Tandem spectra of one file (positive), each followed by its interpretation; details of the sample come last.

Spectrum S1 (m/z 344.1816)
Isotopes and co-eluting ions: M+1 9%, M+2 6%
70.065 100 C4H8N+
72.081 4 C4H10N+
84.044 4
118.086 2
183.113 4 C9H15N2O2+
199.108 10 C9H15N2O3+
227.102 2
229.118 5 C10H17N2O4+
Assignment: Tentatively Pro-Glu-Val, CC(C)C(NC(=O)C(CCC(=O)O)NC(=O)C1CCCN1)C(=O)O or a related isomer (C15H25N3O6, [M+H]+). Class: Carboxylic acids and derivatives. RT 9.1 min. CE 50.
Chance of each structure for C15H25N3O6 [M+H]+: 0.45 Pro-Glu-Val, CC(C)C(NC(=O)C(CCC(=O)O)NC(=O)C1CCCN1)C(=O)O; 0.55 something else

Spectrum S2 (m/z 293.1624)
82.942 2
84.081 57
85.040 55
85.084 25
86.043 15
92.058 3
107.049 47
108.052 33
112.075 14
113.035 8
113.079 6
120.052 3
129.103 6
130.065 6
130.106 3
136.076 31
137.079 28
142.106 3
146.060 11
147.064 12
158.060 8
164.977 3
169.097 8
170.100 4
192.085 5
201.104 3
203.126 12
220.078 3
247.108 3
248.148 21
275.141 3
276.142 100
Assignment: Small ions: 169.097 C8H13N2O2+, 136.076 C8H10NO+, 130.065 C9H8N+, 113.035 C4H5N2O2+, 112.075 C6H10NO+, 107.049 C7H7O+, 85.040 C3H5N2O+, 84.081 C5H10N+. The spectrum may be mixed. RT 7.5 min. CE 50.

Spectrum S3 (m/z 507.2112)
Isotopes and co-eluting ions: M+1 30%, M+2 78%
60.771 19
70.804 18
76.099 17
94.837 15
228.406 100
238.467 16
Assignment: Composition C24H32KN6O4+; not identified further. Another ion of the same compound would help confirm this. Much of the strong signal is not assigned to this ion. RT 7.5 min. CE 50.

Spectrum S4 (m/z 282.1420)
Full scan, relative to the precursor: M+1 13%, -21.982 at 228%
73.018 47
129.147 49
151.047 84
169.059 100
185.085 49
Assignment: Tentative composition C11H21N3NaO4+. This scan alone may not settle the call. RT 8.7 min. CE 50.

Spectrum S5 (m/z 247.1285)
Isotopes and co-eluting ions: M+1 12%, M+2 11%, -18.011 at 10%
55.727 5
67.502 4
70.065 43 C4H8N+
86.096 100 C5H12N+
86.795 5
158.061 4 C10H8NO+ (H11NO4 lost)
228.399 13
228.431 20
Assignment: Composition C10H19N2O5+; not identified further. Class: Carboxylic acids and derivatives. RT 7.6 min. CE 50.
Chance of each structure for C10H18N2O5 [M+H]+: 0.28 Ile-Asp, CCC(C)C(N)C(=O)NC(CC(=O)O)C(=O)O; 0.72 something else

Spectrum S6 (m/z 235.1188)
65.020 9
70.065 44 C4H8N+ pyrrolinium (proline/pyrrolidine immonium)
82.053 15
110.071 100 C5H8N3+ histidine immonium
162.103 15 C9H12N3+ (C2H3NO2 lost)
208.826 11
235.119 70 precursor
Assignment: [M+H]+ of C11H14N4O2, probably Cyclo(his-pro), O=C1C(Cc2cnc[nH]2)N=C(O)C2CCCN12. Class: Carboxylic acids and derivatives. RT 7.9 min. CE 50.
Chance of each structure for C11H14N4O2 [M+H]+: 0.84 Cyclo(his-pro), O=C1C(Cc2cnc[nH]2)N=C(O)C2CCCN12; 0.16 something else

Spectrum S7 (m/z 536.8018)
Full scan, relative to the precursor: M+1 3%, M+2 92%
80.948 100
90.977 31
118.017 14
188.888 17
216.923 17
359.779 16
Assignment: Reads as inorganic or metal-containing ion. RT 8.4 min. CE 50.

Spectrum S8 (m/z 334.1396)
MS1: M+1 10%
62.579 10
70.065 100 C4H8N+
71.283 11
91.806 9
146.060 45 C9H8NO+
153.693 10
158.060 12 C10H8NO+
228.410 79
Assignment: Ion C16H20N3O5+, likely [M+H]+ of C16H19N3O5; structure open. RT 9.3 min. CE 50.
Chance of each structure for C16H19N3O5 [M+H]+: 0.16 O=C(O)C(CC1(O)C(=O)Nc2ccccc21)NC(=O)C1CCCN1 (in silico); 0.84 something else

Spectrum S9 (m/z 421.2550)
70.065 47 C4H8N+
72.081 65 C4H10N+
89.097 18 C5H13O+
120.080 100 C8H10N+
175.119 25 C6H15N4O2+
Assignment: Ion C20H33N6O4+, likely [M+H]+ of C20H32N6O4; structure open. RT 8.7 min. CE 50.
Chance of each structure for C20H32N6O4 [M+H]+: 0.37 phenylalanylvalylarginine, CC(C)C(NC(=O)C(N)Cc1ccccc1)C(=O)NC(CCCN=C(N)N)C(=O)O; 0.08 Val-Phe-Arg, CC(C)C(N)C(=O)NC(Cc1ccccc1)C(=O)NC(CCCN=C(N)N)C(=O)O; 0.06 Phe-Arg-Val, CC(C)C(NC(=O)C(CCCN=C(N)N)NC(=O)C(N)Cc1ccccc1)C(=O)O; 0.49 something else

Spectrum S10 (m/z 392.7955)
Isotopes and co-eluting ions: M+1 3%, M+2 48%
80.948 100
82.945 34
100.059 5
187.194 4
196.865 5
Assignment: Reads as inorganic or metal-containing ion. RT 8.4 min. CE 50.

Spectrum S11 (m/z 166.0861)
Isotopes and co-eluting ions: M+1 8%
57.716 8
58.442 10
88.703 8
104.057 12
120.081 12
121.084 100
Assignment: Composition C9H12NO2+; not identified further. Much of the strong signal is not assigned to this ion. RT 7.6 min. CE 50.

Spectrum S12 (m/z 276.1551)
56.049 12 C3H6N+
74.060 7 C3H8NO+
84.081 68 C5H10N+
85.084 23
86.097 6 C5H12N+
91.054 8 C7H7+
111.055 18 C5H7N2O+
120.081 8 C8H10N+
129.103 9 C6H13N2O+
139.087 57 C7H11N2O+
167.118 15 C9H15N2O+
185.116 5 C10H17O3+ (CH5N3O2 lost)
195.113 100 C10H15N2O2+ (CH7NO3 lost)
212.140 27 C10H18N3O2+ (CH2O2 + H2O lost)
255.975 4
Assignment: Tentative composition C11H22N3O5+. Class: Carboxylic acids and derivatives. The spectrum may be mixed. RT 8.8 min. CE 50.

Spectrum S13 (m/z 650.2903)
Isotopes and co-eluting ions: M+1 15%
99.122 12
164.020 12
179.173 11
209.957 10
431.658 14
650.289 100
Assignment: Composition C27H45KN7O9+; not identified further. Another ion of the same compound would help confirm this. RT 7.5 min. CE 50.

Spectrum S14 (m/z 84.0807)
56.049 27 C3H6N+ (C2H4 lost)
63.045 3
77.877 3
84.081 100 precursor
Assignment: Ion C5H10N+, likely [M+H]+ of C5H9N; structure open. RT 8.7 min. CE 50.
Chance of each structure for C5H9N [M+H]+: 0.18 Pentanenitrile, CCCCC#N; 0.05 2-Methylbutyronitrile, CCC(C)C#N; 0.77 something else

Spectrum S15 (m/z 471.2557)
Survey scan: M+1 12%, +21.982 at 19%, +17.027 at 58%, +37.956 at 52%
70.065 100 C4H8N+
72.081 29 C4H10N+
82.955 9
94.965 8
123.955 9
127.086 14 C6H11N2O+
244.128 13 C8H16N6O3+•
317.172 9
433.116 9
Assignment: Ion C20H35N6O7+, likely [M+H]+ of C20H34N6O7; structure open. Class: Polypeptides. This scan alone may not settle the call. RT 7.8 min. CE 50.

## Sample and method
Organism: Escherichia coli
Acquired on: Thermo Orbitrap Exploris 240
This injection: dose: 4x MIC; material: culture supernatant; strain: clinical isolate; time: 0 h
Study: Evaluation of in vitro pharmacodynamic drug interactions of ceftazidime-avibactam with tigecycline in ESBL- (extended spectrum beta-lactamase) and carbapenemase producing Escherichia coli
